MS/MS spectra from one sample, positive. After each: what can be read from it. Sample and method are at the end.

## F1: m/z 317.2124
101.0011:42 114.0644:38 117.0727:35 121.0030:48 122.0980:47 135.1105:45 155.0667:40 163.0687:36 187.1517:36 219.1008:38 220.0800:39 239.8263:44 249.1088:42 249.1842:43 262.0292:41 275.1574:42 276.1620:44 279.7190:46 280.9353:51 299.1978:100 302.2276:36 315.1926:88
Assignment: Tentative composition C20H29O3+. This scan alone may not settle the call. Elutes at 324 s.

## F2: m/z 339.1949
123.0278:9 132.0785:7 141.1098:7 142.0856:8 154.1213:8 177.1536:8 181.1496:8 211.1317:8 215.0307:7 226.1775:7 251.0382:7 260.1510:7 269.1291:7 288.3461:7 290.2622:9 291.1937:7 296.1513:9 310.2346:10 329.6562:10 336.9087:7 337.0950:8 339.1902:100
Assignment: Ion formula C20H28NaO3+; adduct and structure open. Another ion of the same compound would help confirm this. Elutes at 332 s.

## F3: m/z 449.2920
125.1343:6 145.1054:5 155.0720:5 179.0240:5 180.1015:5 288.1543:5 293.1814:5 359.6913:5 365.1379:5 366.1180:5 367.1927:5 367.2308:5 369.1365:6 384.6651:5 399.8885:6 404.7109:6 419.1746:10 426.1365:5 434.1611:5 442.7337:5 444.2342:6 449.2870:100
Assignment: Tentative composition C24H42NaO6+. Another ion of the same compound would help confirm this. Elutes at 371 s.

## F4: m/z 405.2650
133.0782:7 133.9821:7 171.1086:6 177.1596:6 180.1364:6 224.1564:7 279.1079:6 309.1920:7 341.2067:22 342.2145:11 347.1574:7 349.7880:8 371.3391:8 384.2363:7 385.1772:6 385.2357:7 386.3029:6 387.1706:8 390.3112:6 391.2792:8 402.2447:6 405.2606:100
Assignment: Tentative composition C24H37O5+. This scan alone may not settle the call. Elutes at 372 s.

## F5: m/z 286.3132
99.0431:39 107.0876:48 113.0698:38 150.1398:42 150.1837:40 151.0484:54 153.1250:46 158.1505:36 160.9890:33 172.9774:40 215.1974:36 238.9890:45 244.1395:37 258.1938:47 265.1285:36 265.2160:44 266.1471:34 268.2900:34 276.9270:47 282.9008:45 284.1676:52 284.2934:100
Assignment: Tentative composition C18H40NO+. This scan alone may not settle the call. Elutes at 420 s.

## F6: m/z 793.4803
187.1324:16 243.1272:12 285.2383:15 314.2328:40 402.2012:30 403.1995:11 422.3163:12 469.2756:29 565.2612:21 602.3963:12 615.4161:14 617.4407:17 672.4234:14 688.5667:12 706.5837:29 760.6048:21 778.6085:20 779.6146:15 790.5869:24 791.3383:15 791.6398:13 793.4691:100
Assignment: Tentative composition C44H65N4O9+. Another ion of the same compound would help confirm this. Elutes at 447 s.
Peak assignments: 793.4691 C44H65N4O9+ precursor; 565.2612 C30H37N4O7+; 422.3163 C27H40N3O+; 402.2012 C21H28N3O5+; 314.2328 C17H32NO4+; 243.1272 C6H19N4O6+; 187.1324 C10H19O3+

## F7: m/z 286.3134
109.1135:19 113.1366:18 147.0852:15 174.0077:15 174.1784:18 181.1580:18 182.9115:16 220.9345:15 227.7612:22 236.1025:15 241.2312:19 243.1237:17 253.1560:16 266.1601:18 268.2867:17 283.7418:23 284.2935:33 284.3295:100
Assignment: Tentative composition C18H40NO+. This scan alone may not settle the call. Elutes at 453 s.

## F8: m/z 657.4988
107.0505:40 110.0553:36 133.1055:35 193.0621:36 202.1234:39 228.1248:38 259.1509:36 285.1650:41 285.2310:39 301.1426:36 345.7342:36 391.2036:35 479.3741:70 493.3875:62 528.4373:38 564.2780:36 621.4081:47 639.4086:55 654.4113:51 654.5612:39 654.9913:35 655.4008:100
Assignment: Tentative composition C35H70NaO9+. Another ion of the same compound would help confirm this. Elutes at 465 s.

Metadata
Organism: Cyanobacteria
Acquired on: maXis
Preparation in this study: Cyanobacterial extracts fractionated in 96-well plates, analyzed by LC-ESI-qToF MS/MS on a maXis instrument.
Sample: method: LC-ESI-qToF MS/MS, maXis
Study: Cyanobacteria
Repository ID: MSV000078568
